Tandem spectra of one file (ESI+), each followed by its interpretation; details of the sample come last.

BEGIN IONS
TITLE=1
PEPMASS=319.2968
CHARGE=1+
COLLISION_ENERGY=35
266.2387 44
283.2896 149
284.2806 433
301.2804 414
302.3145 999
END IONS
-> Ion formula probably C20H40NaO+. Some main peaks are unassigned, so the spectrum may be mixed. Retention 3976 s.

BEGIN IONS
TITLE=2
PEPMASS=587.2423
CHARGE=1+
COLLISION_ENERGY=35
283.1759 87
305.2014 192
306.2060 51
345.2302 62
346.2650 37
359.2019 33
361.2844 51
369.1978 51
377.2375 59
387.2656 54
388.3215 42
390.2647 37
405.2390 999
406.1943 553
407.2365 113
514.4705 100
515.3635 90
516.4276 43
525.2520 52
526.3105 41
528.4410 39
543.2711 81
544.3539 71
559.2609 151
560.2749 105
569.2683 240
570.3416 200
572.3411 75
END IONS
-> Ranked ion formulas (unconfirmed): C30H39N2O8S+, score 0.08. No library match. Retention 4265 s.

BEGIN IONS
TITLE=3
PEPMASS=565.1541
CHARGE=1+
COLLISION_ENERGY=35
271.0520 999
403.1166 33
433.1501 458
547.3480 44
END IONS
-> Ranked ion formulas (unconfirmed): C30H31O7P2+, score 0.11. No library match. Retention 3760 s.

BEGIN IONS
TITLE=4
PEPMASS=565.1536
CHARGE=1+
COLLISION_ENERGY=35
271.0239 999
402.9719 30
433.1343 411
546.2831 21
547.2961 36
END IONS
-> Ranked ion formulas (unconfirmed): C26H29O14+, score 0.60; C20H30N4O13P+, score 0.17. Top candidate: [M+H]+ of C26H28O14. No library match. Retention 3823 s.

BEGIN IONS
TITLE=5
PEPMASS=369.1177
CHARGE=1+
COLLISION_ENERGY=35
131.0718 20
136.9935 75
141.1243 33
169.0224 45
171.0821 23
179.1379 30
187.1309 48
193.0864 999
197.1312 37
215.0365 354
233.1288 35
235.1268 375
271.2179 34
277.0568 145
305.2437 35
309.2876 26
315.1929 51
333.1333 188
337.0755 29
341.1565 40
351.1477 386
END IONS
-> Mass differences fit C6H8O6 to 193.0864. Ion formula probably C17H21O9+. Some main peaks are unassigned, so the spectrum may be mixed. Retention 2596 s.

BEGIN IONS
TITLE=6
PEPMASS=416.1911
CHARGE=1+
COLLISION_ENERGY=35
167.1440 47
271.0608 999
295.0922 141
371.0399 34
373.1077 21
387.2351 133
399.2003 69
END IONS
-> Formula: undetermined. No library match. Retention 3149 s.

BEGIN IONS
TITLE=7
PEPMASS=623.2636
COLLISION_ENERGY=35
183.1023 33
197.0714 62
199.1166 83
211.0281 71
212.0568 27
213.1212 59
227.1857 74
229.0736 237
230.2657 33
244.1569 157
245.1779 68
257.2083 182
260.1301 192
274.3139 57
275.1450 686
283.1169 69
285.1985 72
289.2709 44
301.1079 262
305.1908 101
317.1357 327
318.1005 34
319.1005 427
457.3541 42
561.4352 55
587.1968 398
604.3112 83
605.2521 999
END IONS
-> Mass differences fit H2O to 605.2521. Formula: undetermined. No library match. Retention 3303 s.

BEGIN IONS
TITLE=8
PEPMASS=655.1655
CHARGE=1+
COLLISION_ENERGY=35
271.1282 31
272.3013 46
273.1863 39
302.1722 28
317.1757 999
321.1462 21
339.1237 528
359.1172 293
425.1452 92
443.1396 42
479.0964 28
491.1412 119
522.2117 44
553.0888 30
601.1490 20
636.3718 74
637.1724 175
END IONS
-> Ion formula probably C32H31O15+. Retention 3324 s.

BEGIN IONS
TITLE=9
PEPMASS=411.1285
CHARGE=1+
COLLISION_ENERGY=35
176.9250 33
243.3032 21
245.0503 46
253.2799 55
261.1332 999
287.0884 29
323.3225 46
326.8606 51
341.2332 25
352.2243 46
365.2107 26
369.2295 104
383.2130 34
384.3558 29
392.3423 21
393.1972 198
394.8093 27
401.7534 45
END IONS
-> Ranked ion formulas (unconfirmed): C19H23O10+, score 0.13. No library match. Retention 2957 s.

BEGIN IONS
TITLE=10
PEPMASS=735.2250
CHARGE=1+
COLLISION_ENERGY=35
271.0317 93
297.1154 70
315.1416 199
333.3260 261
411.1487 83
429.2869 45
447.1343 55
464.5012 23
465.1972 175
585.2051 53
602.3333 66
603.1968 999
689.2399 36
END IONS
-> Ranked ion formulas (unconfirmed): C25H45N4O17P2+, score 0.86. Top candidate: [M+H]+ of C25H44N4O17P2. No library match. Retention 2603 s.

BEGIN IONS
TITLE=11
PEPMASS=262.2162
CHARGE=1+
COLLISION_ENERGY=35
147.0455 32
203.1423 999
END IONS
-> Mass differences fit C3H9N to 203.1423. Ranked ion formulas (unconfirmed): C17H28NO+, score 0.83. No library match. Retention 4145 s.

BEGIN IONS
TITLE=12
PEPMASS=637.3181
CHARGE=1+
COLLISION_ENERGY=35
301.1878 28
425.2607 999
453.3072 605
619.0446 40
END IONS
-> Ranked ion formulas (unconfirmed): C28H49N2O14+, score 0.49. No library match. Retention 4172 s.

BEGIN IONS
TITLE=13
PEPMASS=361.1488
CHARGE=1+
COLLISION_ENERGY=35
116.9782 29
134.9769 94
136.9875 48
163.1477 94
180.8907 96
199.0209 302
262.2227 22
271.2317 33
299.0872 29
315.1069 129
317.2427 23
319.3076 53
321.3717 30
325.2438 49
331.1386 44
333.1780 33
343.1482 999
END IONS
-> Mass differences fit C2H6O to 315.1069. Formula: undetermined. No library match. Retention 2011 s.

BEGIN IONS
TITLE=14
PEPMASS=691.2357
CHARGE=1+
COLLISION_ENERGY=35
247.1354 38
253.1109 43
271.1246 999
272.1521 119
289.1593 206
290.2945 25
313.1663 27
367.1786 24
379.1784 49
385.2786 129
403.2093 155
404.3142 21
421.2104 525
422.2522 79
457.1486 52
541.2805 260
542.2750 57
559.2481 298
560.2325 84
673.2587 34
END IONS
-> Ranked ion formulas (unconfirmed): C33H43N2O10S2+, score 0.10. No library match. Retention 2578 s.

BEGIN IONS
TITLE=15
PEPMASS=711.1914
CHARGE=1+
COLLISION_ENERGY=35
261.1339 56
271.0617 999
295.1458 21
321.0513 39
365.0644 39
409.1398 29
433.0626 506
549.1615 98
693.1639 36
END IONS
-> Ranked ion formulas (unconfirmed): C34H32N4NaO12+, score 0.09. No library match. Retention 3045 s.

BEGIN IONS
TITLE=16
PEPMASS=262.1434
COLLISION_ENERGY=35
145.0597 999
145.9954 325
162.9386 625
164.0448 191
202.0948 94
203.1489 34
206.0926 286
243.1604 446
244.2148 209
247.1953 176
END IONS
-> Ion formula probably C15H20NO3+. This scan alone may not settle the call. Some main peaks are unassigned, so the spectrum may be mixed. The spectrum may be mixed. Retention 4446 s.

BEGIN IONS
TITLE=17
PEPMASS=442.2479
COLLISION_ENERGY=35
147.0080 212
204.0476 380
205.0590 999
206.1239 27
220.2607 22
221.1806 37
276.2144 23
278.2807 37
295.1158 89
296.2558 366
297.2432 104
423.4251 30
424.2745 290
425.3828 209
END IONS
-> Formula: undetermined. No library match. Retention 2475 s.

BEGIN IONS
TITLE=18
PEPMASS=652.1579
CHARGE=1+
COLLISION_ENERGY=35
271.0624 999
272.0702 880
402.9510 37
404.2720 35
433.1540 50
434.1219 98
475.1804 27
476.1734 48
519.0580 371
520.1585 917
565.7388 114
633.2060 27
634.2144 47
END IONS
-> Ion formula probably C29H31O17+. The selected precursor is its M+1 isotope peak. Retention 3660 s.

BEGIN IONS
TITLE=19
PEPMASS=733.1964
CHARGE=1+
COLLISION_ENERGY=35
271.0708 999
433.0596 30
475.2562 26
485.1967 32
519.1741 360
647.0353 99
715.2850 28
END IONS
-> Ranked ion formulas (unconfirmed): C28H38N4O17P+, score 0.18. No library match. Retention 3465 s.

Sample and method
Listed for the study as a whole: Petroselinum crispum, blank sample
Acquired on: LTQ-FT (Thermo Fisher Scientific)
This injection: organism: Petroselinum crispum; tissue: shoot; treatment: greenhouse grown, 15N labeled; cultivar: Paramount
Study: LC-MS analysis of parsley
Repository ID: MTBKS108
